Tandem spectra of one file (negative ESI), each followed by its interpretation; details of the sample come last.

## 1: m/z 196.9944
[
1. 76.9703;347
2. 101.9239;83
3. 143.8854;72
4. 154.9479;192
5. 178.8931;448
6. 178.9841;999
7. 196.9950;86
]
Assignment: Likely inorganic or metal-containing ion. Confidence 0.80. tR 16.6 min. CE 77.

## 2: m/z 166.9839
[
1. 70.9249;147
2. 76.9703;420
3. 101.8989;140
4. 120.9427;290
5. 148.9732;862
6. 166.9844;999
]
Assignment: Likely inorganic or metal-containing ion. Confidence 0.65. tR 16.6 min. CE 77.

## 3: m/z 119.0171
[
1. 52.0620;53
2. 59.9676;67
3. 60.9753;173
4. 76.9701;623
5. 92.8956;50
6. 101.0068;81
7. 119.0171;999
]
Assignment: Ion formula probably C4H7O2S-. Class: Sulfonyls. Confidence 0.51. tR 16.6 min. CE 77.
Peaks: 60.9753 CHOS- (C3H6O lost) | 76.9701 CHO2S- (C3H6 lost) | 101.0068 C4H5OS- (H2O lost) | 119.0171 C4H7O2S- precursor

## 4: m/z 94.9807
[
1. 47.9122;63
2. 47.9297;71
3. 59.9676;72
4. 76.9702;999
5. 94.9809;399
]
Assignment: Ion CH3O3S-, likely [M-H]- of CH4O3S; structure open. A better scan would help confirm this. Confidence 0.78. tR 16.6 min. CE 77.
Chance of each structure for CH4O3S [M-H]-: Methanesulfonic acid, CS(=O)(=O)O, p=29% | C=S(=O)(O)O, p=5% | hydroxymethanesulfinic acid, O=S(O)CO, p=3% | none of these, p=63%
Peaks: 76.9702 CHO2S- (H2O lost) | 94.9809 CH3O3S- precursor

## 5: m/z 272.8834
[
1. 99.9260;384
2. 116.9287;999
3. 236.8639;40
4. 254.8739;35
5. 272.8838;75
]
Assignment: Likely inorganic or metal-containing ion. A better scan would help confirm this. Confidence 0.78. tR 16.6 min. CE 77.

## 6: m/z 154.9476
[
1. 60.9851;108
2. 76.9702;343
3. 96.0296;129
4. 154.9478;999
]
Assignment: Ion formula probably C2H3O4S2-. A better scan would help confirm this. Confidence 0.87. The spectrum may be mixed. tR 16.6 min. CE 77.
Peaks: 76.9702 CHO2S- (CH2O2S lost) | 154.9478 C2H3O4S2- precursor

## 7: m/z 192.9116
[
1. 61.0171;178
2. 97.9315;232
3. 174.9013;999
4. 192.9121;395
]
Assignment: Likely inorganic or metal-containing ion. A better scan would help confirm this. Confidence 0.78. tR 16.6 min. CE 77.

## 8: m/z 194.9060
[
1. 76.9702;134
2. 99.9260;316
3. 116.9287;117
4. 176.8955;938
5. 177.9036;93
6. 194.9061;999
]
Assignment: Likely inorganic or metal-containing ion. Confidence 0.80. tR 16.6 min. CE 77.

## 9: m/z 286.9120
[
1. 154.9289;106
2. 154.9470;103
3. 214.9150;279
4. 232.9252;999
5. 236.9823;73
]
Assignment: Likely inorganic or metal-containing ion. A better scan would help confirm this. Confidence 0.78. tR 16.6 min. CE 77.

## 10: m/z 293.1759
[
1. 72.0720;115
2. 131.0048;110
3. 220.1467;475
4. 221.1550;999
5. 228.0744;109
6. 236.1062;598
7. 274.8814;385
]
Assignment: Tentative formulas, best first: C17H25O4- 0.83. tR 16.6 min. CE 77.

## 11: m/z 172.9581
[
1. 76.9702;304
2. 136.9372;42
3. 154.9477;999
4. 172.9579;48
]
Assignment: Ion formula probably C2H5O5S2-. Another ion of the same compound would help confirm this. Confidence 0.67. tR 16.6 min. CE 77.
Peaks: 76.9702 CHO2S- (CH4O3S lost) | 136.9372 C2HO3S2- (2 H2O lost) | 154.9477 C2H3O4S2- (H2O lost) | 172.9579 C2H5O5S2- precursor

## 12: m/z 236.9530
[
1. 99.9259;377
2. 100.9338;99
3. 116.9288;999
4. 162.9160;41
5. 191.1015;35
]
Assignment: Likely inorganic or metal-containing ion. A better scan would help confirm this. Confidence 0.78. tR 16.6 min. CE 77.

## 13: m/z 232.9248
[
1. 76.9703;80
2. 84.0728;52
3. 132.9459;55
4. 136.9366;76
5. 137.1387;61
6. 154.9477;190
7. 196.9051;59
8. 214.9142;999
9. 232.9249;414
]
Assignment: Likely inorganic or metal-containing ion. Confidence 0.80. tR 16.7 min. CE 77.

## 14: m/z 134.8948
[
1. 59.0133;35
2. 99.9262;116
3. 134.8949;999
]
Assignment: Likely inorganic or metal-containing ion. A better scan would help confirm this. Confidence 0.78. tR 16.7 min. CE 77.

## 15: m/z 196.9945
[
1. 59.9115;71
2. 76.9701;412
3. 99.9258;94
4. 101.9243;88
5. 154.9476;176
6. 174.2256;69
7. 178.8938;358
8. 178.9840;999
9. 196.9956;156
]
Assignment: Likely inorganic or metal-containing ion. Confidence 0.80. tR 16.7 min. CE 77.

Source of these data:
Organism or sample type: Escherichia coli
Mass spectrometer: Thermo Orbitrap Exploris 240
Preparation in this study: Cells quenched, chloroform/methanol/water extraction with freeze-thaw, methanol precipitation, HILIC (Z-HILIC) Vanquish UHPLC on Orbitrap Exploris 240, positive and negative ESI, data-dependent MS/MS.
Strain: clinical isolate
Time: 0 h
Dose: 4x MIC
Material: bacterial cell pellet
Data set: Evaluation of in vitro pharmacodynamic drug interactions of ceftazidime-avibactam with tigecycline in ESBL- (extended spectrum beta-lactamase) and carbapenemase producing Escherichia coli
